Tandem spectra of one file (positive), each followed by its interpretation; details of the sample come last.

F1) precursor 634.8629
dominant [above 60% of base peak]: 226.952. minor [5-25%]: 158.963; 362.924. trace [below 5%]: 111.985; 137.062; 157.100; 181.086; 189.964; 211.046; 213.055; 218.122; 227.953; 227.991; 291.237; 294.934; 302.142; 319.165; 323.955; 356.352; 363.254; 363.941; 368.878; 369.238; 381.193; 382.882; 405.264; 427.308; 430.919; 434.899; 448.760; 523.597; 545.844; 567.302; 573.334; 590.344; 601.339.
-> Likely inorganic or metal-containing ion. Estimated probability 0.80. Elutes at 13.2 min.

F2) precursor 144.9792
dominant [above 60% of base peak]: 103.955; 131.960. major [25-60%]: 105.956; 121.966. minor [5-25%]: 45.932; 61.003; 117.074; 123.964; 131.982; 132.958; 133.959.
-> Likely inorganic or metal-containing ion. Estimated probability 0.80. Elutes at 10.8 min.

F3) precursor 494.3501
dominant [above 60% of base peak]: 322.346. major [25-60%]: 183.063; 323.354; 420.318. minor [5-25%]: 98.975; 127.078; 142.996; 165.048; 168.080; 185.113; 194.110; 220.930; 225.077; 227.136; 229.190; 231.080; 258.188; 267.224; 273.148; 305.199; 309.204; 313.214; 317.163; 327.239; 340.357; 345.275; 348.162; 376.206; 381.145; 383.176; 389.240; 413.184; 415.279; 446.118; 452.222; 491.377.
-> Tentative composition C28H48NO6+. The call may need more than this one scan. Much of the strong signal is not assigned to this ion. Elutes at 7.9 min.

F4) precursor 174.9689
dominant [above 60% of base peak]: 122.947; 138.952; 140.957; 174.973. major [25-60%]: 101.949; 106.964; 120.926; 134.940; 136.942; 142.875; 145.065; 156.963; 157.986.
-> Likely inorganic or metal-containing ion. Estimated probability 0.80. Elutes at 3.9 min.

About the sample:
The study covers: Acropora, Porites
Instrument: maXis
Sample: transect sample: A; method: maXis qTOF positive mode; setting: Flint island; extract: 70% methanol; material: coral or algae tissue disc
Dataset: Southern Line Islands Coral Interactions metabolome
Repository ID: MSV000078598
